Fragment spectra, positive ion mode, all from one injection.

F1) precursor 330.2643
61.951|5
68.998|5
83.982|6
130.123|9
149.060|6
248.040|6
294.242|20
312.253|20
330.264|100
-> Composition C18H36NO4+; not identified further. (p = 0.99). Retention time: 3.0 min.
Assigned peaks: 68.998: C3HO2+ | 130.123: C7H16NO+ | 149.060: C9H9O2+ | 294.242: C18H32NO2+ | 330.264: C18H36NO4+ precursor

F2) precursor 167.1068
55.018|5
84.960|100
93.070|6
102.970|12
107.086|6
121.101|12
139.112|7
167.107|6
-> Composition C10H15O2+; not identified further. Much of the strong signal is not assigned to this ion. Retention time: 3.0 min.

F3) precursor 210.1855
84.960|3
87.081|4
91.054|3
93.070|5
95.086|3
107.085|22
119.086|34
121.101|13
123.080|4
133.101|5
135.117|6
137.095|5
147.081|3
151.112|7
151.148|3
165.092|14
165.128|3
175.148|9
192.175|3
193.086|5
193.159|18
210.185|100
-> Composition C13H24NO+; not identified further. (p = 0.99). Retention time: 3.1 min.
Assigned peaks: 87.081: C5H11O+ | 91.054: C7H7+ | 93.070: C7H9+ | 95.086: C7H11+ | 107.085: C8H11+ | 121.101: C9H13+ | 123.080: C8H11O+ | 133.101: C10H13+ | 135.117: C10H15+ | 137.095: C9H13O+ | 151.112: C10H15O+ | 151.148: C11H19+ | 165.128: C11H17O+ | 175.148: C13H19+ | 192.175: C13H22N+ | 193.159: C13H21O+ | 210.185: C13H24NO+ precursor

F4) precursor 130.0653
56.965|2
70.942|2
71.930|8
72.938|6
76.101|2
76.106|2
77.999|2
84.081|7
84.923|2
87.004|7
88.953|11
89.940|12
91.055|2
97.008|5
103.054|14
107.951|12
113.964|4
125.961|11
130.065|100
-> Best ion formula, uncertain: C9H8N+. Retention time: 3.1 min.

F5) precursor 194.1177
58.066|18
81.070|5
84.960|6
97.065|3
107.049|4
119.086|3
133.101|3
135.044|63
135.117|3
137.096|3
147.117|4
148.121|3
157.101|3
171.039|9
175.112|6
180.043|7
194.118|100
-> C11H16NO2+; most likely C11H15NO2 as [M+H]+. No structure assigned. (p = 0.82). Retention time: 3.1 min.
Assigned peaks: 58.066: C3H8N+ | 81.070: C6H9+ | 97.065: C6H9O+ | 107.049: C7H7O+ | 119.086: C9H11+ | 133.101: C10H13+ | 135.044: C8H7O2+ | 135.117: C10H15+ | 137.096: C9H13O+ | 194.118: C11H16NO2+ precursor

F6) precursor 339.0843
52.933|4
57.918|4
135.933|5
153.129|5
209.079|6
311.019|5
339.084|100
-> Best ion formula, uncertain: C17H16NaO6+. Retention time: 3.2 min.

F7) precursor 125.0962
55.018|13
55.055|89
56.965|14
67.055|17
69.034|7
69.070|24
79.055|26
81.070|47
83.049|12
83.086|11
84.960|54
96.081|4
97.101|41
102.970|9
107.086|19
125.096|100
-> C8H13O+; most likely C8H12O as [M+H]+. No structure assigned. (p = 0.79). Retention time: 3.2 min.
Assigned peaks: 55.018: C3H3O+ | 55.055: C4H7+ | 67.055: C5H7+ | 69.034: C4H5O+ | 69.070: C5H9+ | 79.055: C6H7+ | 81.070: C6H9+ | 83.049: C5H7O+ | 83.086: C6H11+ | 97.101: C7H13+ | 107.086: C8H11+ | 125.096: C8H13O+ precursor

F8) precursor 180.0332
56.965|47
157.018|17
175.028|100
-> Probably not a sample metabolite as such: calcium adduct ion, CaC7H10NO2+. (p = 0.60). Retention time: 3.2 min.

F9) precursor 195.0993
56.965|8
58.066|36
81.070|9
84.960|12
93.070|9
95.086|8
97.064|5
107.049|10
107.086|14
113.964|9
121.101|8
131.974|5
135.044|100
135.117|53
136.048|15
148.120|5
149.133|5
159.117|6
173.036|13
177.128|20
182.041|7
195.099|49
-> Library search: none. No formula scored well. By mass alone: 121.101 C9H13+, 95.086 C7H11+, 81.070 C6H9+, 58.066 C3H8N+. Retention time: 3.2 min.

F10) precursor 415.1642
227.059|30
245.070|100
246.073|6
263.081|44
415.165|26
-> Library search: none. Formula candidates: C16H33O8P2+ (score 0.15, explains 96%). Retention time: 3.2 min.

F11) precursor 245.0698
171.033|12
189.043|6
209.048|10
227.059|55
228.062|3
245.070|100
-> Reads as metal adduct ion. (p = 0.92). Retention time: 3.2 min.

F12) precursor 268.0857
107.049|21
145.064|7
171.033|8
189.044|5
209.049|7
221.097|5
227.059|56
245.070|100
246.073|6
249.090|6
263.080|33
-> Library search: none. No formula scored well. By mass alone: 145.064 C10H9O+, 107.049 C7H7O+. Retention time: 3.2 min.

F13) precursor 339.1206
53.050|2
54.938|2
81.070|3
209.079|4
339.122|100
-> Best ion formula, uncertain: C18H20NaO5+. (p = 0.81). Retention time: 3.2 min.
Assigned peaks: 81.070: C6H9+ | 209.079: C9H14NaO4+ | 339.122: C18H20NaO5+ precursor

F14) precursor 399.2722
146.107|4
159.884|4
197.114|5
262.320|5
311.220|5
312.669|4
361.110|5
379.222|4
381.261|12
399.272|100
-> Best ion formula, uncertain: C20H40NaO6+. (p = 0.67). Retention time: 3.2 min.
Assigned peaks: 197.114: C9H18NaO3+ | 311.220: C16H32NaO4+ | 381.261: C20H38NaO5+ | 399.272: C20H40NaO6+ precursor

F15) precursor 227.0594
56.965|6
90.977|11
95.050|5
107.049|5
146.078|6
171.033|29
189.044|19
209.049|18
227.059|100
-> Reads as metal adduct ion. A better scan would help confirm this. (p = 0.95). Retention time: 3.3 min.

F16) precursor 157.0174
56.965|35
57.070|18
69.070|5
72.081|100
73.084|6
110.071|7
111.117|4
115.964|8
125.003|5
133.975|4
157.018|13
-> Reads as inorganic or metal-containing ion. A better scan would help confirm this. (p = 0.78). Retention time: 3.3 min.

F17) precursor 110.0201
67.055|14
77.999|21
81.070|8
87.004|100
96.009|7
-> Probably not a sample metabolite as such: magnesium adduct ion, MgC2H4N3O+. A better scan would help confirm this. (p = 0.90). Retention time: 3.3 min.

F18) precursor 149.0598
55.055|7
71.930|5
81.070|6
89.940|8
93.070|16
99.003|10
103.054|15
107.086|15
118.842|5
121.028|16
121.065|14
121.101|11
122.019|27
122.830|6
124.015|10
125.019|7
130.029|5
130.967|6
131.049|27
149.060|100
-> Composition C9H9O2+; not identified further. Retention time: 3.3 min.

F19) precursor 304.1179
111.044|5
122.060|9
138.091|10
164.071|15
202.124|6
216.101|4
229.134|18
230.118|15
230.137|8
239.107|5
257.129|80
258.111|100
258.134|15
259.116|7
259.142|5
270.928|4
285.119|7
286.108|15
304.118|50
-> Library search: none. No formula scored well. Losses from the precursor: H2O to 286.108, C2H2O3 to 230.118. By mass alone: 138.091 C8H12NO+, 122.060 C7H8NO+. Retention time: 3.3 min.

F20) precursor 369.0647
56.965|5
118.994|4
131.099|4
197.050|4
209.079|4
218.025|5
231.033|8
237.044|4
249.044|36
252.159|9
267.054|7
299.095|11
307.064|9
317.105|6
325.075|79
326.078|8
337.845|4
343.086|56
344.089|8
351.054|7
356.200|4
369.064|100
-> Reads as metal adduct ion. (p = 0.73). Retention time: 3.4 min.

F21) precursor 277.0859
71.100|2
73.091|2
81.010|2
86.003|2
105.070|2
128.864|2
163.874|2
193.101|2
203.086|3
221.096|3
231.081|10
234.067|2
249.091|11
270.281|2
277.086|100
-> C18H13O3+; most likely C18H12O3 as [M+H]+. No structure assigned. (p = 0.83). Retention time: 3.4 min.
Assigned peaks: 193.101: C15H13+ | 203.086: C16H11+ | 221.096: C16H13O+ | 231.081: C17H11O+ | 234.067: C16H10O2+• | 249.091: C17H13O2+ | 277.086: C18H13O3+ precursor
Structure candidates for C18H12O3 [M+H]+, most likely first: Tanshinone I, Cc1coc2c1C(=O)C(=O)c1c-2ccc2c(C)cccc12 0.33 | 4-hydroxy-3-phenyl-9H-indeno[2,1-b]pyran-2-one, O=c1oc2c(c(O)c1-c1ccccc1)-c1ccccc1C2 0.08 | not listed 0.59

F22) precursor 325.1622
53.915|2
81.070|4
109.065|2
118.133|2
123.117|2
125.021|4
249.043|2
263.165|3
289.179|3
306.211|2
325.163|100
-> Best ion formula, uncertain: C15H26NaO6+. Retention time: 3.4 min.

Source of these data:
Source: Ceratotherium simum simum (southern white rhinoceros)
Mass spectrometer: Q Exactive
Extract: methanol-water (1:1)
Setting: zoo
Sex: female
Method: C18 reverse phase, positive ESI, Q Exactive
Latitude and longitude as deposited: 32.88 N, 117.23 W
Material: feces
Health: healthy
Data set: SD Zoo - Rhino fecal samples 2019
Accession: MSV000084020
